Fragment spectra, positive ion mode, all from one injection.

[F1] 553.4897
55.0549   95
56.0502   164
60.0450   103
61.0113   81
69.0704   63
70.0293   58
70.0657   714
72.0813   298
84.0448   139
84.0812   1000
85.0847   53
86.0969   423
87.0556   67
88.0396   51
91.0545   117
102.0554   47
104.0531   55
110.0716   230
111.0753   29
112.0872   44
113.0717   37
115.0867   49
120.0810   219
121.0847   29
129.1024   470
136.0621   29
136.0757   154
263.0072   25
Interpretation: Low-mass fragments fit 120.0810 C8H10N+, 91.0545 C7H7+, 88.0396 C3H6NO2+, 87.0556 C3H7N2O+, 86.0969 C5H12N+, 84.0812 C5H10N+, 84.0448 C4H6NO+, 72.0813 C4H10N+, 70.0657 C4H8N+, 70.0293 C3H4NO+, 69.0704 C5H9+, 60.0450 C2H6NO+, 56.0502 C3H6N+, 55.0549 C4H7+. Ranked ion formulas (unconfirmed): C33H65N2O4+ (score 0.15, explains 86%). tR 365 s.

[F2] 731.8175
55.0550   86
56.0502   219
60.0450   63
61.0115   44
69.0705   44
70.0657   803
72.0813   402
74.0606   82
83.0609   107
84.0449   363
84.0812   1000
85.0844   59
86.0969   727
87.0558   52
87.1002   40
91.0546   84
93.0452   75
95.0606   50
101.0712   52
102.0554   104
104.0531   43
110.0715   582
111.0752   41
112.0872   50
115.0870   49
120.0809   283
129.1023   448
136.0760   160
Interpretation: Low-mass fragments fit 120.0809 C8H10N+, 110.0715 C5H8N3+, 102.0554 C4H8NO2+, 101.0712 C4H9N2O+, 93.0452 C5H5N2+, 91.0546 C7H7+, 87.0558 C3H7N2O+, 86.0969 C5H12N+, 84.0812 C5H10N+, 84.0449 C4H6NO+, 83.0609 C4H7N2+, 74.0606 C3H8NO+, 72.0813 C4H10N+, 70.0657 C4H8N+, 60.0450 C2H6NO+, 56.0502 C3H6N+, 55.0550 C4H7+. tR 365 s.

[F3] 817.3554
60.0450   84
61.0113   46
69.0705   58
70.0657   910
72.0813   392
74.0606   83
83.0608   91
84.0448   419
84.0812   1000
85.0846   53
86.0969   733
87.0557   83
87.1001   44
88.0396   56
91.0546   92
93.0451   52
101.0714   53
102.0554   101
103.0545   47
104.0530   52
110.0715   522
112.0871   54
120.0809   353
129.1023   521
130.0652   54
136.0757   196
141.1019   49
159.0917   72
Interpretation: Low-mass fragments fit 159.0917 C10H11N2+, 130.0652 C9H8N+, 120.0809 C8H10N+, 112.0871 C5H10N3+, 110.0715 C5H8N3+, 102.0554 C4H8NO2+, 101.0714 C4H9N2O+, 93.0451 C5H5N2+, 91.0546 C7H7+, 88.0396 C3H6NO2+, 87.0557 C3H7N2O+, 86.0969 C5H12N+, 84.0812 C5H10N+, 84.0448 C4H6NO+, 83.0608 C4H7N2+, 74.0606 C3H8NO+, 72.0813 C4H10N+, 70.0657 C4H8N+, 69.0705 C5H9+, 60.0450 C2H6NO+. tR 364 s.

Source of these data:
Organism or sample type: Golden Syrian hamster
Instrument: Q Exactive Plus
Treatment: no antibiotics
Material: spleen
Health: infected with Leishmania donovani
Method: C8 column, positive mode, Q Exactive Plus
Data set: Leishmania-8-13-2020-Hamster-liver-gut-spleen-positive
